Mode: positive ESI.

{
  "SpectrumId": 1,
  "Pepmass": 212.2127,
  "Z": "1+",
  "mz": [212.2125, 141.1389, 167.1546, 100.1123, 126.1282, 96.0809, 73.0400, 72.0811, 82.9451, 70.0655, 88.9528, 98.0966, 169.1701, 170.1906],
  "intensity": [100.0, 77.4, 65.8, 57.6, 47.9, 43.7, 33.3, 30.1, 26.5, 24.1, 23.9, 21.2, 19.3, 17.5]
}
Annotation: C12H26N3+; most likely C12H25N3 as [M+H]+. No structure assigned. Confidence 0.86. Eluted at 3.9 min.
Assigned peaks: 70.0655 C4H8N+ loss of C8H18N2; 72.0811 C4H10N+ loss of C8H16N2; 96.0809 C6H10N+ loss of C6H16N2; 98.0966 C6H12N+ loss of C6H14N2; 100.1123 C6H14N+ loss of C6H12N2; 126.1282 C8H16N+ loss of C4H10N2; 141.1389 C8H17N2+ loss of C4H9N; 167.1546 C10H19N2+ loss of C2H7N; 169.1701 C10H21N2+ loss of C2H5N; 170.1906 C11H24N+ loss of CH2N2; 212.2125 C12H26N3+ (precursor)

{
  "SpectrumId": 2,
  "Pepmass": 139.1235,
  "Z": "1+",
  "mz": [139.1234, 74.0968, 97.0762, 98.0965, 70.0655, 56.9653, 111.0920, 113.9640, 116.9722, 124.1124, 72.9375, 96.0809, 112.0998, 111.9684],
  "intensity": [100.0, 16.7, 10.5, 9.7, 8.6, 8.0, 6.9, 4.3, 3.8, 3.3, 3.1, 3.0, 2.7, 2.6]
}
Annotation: Ion formula probably C8H15N2+. This spectrum alone may not be enough to confirm it. Confidence 0.83. Eluted at 4.0 min.
Assigned peaks: 70.0655 C4H8N+ loss of C4H7N; 74.0968 C4H12N+ loss of C4H3N; 96.0809 C6H10N+ loss of C2H5N; 97.0762 C5H9N2+ loss of C3H6; 98.0965 C6H12N+ loss of C2H3N; 111.0920 C6H11N2+ loss of C2H4; 139.1234 C8H15N2+ (precursor)

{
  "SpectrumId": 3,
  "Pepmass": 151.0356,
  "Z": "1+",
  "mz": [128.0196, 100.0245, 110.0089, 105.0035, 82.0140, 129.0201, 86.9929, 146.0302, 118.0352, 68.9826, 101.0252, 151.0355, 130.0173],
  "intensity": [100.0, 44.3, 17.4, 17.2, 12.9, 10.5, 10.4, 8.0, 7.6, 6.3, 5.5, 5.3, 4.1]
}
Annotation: Probably not a sample metabolite as such: magnesium adduct ion, MgC5H7N2O2+. Confidence 0.79. Eluted at 3.9 min.

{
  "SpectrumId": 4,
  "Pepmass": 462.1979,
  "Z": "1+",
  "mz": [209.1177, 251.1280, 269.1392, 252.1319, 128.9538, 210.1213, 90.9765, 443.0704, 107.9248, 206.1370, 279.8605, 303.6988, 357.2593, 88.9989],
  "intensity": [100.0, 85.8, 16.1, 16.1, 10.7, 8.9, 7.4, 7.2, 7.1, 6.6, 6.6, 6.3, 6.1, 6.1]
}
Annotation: Ion formula probably C20H32NO11+. A better scan would help confirm this. Confidence 0.78. Eluted at 4.0 min.
Assigned peaks: 209.1177 C12H17O3+; 251.1280 C14H19O4+; 269.1392 C14H21O5+ loss of C6H11NO6

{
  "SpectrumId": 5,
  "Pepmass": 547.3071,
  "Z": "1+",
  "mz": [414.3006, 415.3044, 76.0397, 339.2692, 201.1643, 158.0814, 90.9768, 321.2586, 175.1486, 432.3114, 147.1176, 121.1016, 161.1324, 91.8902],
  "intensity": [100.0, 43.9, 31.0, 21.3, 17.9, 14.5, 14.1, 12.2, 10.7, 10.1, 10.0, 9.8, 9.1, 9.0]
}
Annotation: Ion formula probably C26H47N2O8S+. Eluted at 3.9 min.

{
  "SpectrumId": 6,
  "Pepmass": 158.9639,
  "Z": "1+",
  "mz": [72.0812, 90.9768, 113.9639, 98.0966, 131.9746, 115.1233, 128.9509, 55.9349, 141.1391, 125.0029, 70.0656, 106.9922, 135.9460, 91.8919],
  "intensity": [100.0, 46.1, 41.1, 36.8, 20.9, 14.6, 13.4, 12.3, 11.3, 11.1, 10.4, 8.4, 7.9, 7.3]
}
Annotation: Reads as inorganic or metal-containing ion. A better scan would help confirm this. Confidence 0.69. Eluted at 4.0 min.

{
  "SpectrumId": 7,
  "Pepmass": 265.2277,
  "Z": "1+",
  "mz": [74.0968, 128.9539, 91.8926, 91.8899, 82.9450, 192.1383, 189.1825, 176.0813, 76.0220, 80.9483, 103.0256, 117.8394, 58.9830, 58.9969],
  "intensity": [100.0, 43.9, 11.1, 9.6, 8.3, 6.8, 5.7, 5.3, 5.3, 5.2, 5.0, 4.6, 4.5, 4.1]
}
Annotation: Ion formula probably C16H29N2O+. This ion alone may not settle the call. Confidence 0.60. Eluted at 4.0 min.
Assigned peaks: 74.0968 C4H12N+ loss of C12H17NO; 192.1383 C12H18NO+ loss of C4H11N

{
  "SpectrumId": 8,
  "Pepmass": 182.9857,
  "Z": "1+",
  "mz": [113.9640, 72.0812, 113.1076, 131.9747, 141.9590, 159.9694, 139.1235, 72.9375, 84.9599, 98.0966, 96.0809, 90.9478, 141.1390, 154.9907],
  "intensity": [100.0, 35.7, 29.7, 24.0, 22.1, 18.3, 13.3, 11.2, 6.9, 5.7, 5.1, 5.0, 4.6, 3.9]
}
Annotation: Reads as inorganic or metal-containing ion. Confidence 0.80. Eluted at 3.9 min.

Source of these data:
Organism: Homo sapiens
MS platform: Q Exactive
Study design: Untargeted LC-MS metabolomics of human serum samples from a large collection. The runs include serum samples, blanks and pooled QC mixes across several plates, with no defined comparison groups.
Material: serum
Data set: U19 T1000 Serum Untargeted Metabolomics
